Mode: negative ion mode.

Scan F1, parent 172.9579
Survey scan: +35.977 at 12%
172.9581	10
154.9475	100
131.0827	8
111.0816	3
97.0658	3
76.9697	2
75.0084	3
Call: Reads as inorganic or metal-containing ion. Confidence 0.80. tR 1486 s.

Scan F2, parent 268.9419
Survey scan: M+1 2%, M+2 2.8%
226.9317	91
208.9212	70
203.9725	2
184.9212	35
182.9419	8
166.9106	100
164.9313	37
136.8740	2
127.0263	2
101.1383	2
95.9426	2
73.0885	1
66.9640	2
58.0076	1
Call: Reads as inorganic or metal-containing ion. Confidence 0.80. tR 1488 s.

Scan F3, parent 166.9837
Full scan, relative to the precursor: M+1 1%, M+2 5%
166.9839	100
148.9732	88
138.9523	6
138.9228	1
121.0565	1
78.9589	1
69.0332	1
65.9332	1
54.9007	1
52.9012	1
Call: Reads as iron adduct ion (FeC3H11O2S-). This scan alone may not settle the call. Confidence 0.80. tR 1506 s.

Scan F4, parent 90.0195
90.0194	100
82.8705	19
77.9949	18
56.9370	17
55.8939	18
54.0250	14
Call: Reads as inorganic or metal-containing ion. Confidence 0.65. tR 1508 s.

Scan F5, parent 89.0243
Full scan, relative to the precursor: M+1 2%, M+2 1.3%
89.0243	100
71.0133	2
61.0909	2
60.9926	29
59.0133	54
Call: Likely formula C3H6O3 ([M-H]-, ion C3H5O3-). Confidence 0.89. tR 1520 s.
Peak formulas, by exact mass: 89.0243 precursor; 60.9926 CHO3-; 59.0133 C2H3O2-
Ranked candidates for C3H6O3 [M-H]-: 3-hydroxypropionic acid, O=C(O)CCO 49%; Dihydroxyacetone, O=C(CO)CO 14%; oxetane-2,2-diol, OC1(O)CCO1 3%; something else 34%

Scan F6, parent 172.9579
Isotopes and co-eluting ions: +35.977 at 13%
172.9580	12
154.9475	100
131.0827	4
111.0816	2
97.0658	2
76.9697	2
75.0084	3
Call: Reads as inorganic or metal-containing ion. Confidence 0.80. tR 1538 s.

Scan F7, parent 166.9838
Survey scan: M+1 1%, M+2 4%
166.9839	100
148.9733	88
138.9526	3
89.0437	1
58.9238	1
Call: Reads as inorganic or metal-containing ion. This scan alone may not settle the call. Confidence 0.78. tR 1543 s.

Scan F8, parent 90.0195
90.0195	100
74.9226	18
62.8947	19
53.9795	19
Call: Ion formula probably C2H4NO3-. This scan alone may not settle the call. tR 1544 s.

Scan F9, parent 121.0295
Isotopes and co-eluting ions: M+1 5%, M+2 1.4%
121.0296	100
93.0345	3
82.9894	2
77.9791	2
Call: Composition C7H5O2-; not identified further. tR 1548 s.

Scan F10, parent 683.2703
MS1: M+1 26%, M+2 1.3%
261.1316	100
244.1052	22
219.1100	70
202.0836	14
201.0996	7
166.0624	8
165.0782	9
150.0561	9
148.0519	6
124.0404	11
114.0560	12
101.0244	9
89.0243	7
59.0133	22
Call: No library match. No confident formula. Fragments with one fitting formula: 124.0404 C6H6NO2-, 114.0560 C5H8NO2-, 101.0244 C4H5O3-, 89.0243 C3H5O3-. tR 1548 s.

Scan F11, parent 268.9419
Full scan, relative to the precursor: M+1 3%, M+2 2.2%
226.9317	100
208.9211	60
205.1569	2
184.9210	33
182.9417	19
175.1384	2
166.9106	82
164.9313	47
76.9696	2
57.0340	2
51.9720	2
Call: Reads as inorganic or metal-containing ion. Confidence 0.80. tR 1549 s.

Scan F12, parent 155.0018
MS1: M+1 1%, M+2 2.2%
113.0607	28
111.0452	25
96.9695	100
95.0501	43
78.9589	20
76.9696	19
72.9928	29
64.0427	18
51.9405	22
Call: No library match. No confident formula. tR 1588 s.

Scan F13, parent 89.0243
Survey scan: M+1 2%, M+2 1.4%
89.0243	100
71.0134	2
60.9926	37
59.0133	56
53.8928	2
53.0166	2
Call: Likely formula C3H6O3 ([M-H]-, ion C3H5O3-). Confidence 0.89. tR 1588 s.
Peak formulas, by exact mass: 89.0243 precursor; 71.0134 C3H3O2-; 60.9926 CHO3-; 59.0133 C2H3O2-
Ranked candidates for C3H6O3 [M-H]-: 3-hydroxypropionic acid, O=C(O)CCO 49%; Dihydroxyacetone, O=C(CO)CO 14%; oxetane-2,2-diol, OC1(O)CCO1 3%; something else 34%

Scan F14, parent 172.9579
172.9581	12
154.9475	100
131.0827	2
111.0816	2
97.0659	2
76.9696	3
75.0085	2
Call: Reads as inorganic or metal-containing ion. Confidence 0.80. tR 1598 s.

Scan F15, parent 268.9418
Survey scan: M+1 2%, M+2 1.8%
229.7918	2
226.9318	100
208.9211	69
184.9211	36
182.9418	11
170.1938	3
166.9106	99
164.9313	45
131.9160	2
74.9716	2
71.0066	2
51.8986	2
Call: Reads as inorganic or metal-containing ion. Confidence 0.80. tR 1616 s.

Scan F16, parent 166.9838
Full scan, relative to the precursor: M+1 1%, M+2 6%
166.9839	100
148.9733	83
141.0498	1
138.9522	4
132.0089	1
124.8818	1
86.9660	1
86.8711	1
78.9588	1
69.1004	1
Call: Reads as iron adduct ion (FeC3H11O2S-). This scan alone may not settle the call. Confidence 0.80. tR 1619 s.

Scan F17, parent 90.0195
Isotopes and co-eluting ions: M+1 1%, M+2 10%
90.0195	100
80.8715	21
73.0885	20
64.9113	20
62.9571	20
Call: Reads as inorganic or metal-containing ion. Confidence 0.65. tR 1619 s.

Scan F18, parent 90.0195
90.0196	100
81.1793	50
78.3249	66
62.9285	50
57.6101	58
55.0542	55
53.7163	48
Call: Ion formula probably C2H4NO3-. This scan alone may not settle the call. Much of the strong signal is not assigned to this ion. tR 1632 s.

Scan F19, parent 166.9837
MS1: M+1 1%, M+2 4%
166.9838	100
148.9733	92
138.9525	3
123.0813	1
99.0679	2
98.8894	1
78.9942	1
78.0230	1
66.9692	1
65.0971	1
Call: Reads as iron adduct ion (FeC3H11O2S-). This scan alone may not settle the call. Confidence 0.80. tR 1657 s.

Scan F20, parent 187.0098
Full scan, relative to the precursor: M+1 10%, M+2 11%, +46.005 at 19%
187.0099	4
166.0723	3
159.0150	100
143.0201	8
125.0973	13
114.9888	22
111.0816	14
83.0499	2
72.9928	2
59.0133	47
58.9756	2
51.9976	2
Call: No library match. No confident formula. Losses from the precursor: CO to 159.0150. tR 1662 s.

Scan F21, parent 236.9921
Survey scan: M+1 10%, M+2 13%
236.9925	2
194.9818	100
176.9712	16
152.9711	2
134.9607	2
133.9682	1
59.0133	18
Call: Reads as inorganic or metal-containing ion. Confidence 0.80. tR 1663 s.

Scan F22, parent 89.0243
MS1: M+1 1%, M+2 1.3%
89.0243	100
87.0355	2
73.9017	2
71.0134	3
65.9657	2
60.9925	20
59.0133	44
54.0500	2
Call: Likely formula C3H6O3 ([M-H]-, ion C3H5O3-). Confidence 0.89. tR 1664 s.
Peak formulas, by exact mass: 89.0243 precursor; 71.0134 C3H3O2-; 60.9925 CHO3-; 59.0133 C2H3O2-
Ranked candidates for C3H6O3 [M-H]-: 3-hydroxypropionic acid, O=C(O)CCO 49%; Dihydroxyacetone, O=C(CO)CO 14%; oxetane-2,2-diol, OC1(O)CCO1 3%; something else 34%

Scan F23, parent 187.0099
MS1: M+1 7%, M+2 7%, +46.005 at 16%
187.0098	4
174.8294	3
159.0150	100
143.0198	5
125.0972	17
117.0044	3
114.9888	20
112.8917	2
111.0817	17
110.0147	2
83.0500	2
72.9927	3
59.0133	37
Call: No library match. No confident formula. Losses from the precursor: CO to 159.0150. tR 1690 s.

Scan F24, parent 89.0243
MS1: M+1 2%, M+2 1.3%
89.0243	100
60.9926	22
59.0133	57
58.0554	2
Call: Likely formula C3H6O3 ([M-H]-, ion C3H5O3-). This scan alone may not settle the call. Confidence 0.83. tR 1694 s.
Peak formulas, by exact mass: 89.0243 precursor; 60.9926 CHO3-; 59.0133 C2H3O2-
Ranked candidates for C3H6O3 [M-H]-: 3-hydroxypropionic acid, O=C(O)CCO 44%; Dihydroxyacetone, O=C(CO)CO 12%; oxetane-2,2-diol, OC1(O)CCO1 3%; something else 41%

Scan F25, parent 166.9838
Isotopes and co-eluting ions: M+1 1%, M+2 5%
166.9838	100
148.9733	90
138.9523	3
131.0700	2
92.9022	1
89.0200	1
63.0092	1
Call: Reads as inorganic or metal-containing ion. Confidence 0.65. tR 1700 s.

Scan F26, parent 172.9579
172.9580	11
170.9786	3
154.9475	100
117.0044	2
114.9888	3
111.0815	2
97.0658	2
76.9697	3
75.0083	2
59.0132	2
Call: Reads as inorganic or metal-containing ion. Confidence 0.80. tR 1705 s.

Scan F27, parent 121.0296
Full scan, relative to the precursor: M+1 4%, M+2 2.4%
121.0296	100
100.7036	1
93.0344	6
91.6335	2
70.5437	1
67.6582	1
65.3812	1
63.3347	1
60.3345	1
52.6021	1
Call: Composition C7H5O2-; not identified further. This scan alone may not settle the call. tR 1706 s.

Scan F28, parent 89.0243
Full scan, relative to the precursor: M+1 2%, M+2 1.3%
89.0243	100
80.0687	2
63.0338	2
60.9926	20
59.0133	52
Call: Likely formula C3H6O3 ([M-H]-, ion C3H5O3-). This scan alone may not settle the call. Confidence 0.83. tR 1717 s.
Peak formulas, by exact mass: 89.0243 precursor; 60.9926 CHO3-; 59.0133 C2H3O2-
Ranked candidates for C3H6O3 [M-H]-: 3-hydroxypropionic acid, O=C(O)CCO 44%; Dihydroxyacetone, O=C(CO)CO 12%; oxetane-2,2-diol, OC1(O)CCO1 3%; something else 41%

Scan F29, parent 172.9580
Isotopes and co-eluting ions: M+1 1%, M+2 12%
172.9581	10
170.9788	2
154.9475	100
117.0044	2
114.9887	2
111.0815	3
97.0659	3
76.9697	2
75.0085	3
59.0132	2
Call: Reads as inorganic or metal-containing ion. Confidence 0.80. tR 1727 s.

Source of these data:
Species: Mus musculus
Mass spectrometer: Thermo Exactive Plus Orbitrap
Treatment: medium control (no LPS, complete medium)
Material: bone marrow-derived macrophages
Method: HILIC, negative mode
Time: 9 h
Genotype: wild type
Sample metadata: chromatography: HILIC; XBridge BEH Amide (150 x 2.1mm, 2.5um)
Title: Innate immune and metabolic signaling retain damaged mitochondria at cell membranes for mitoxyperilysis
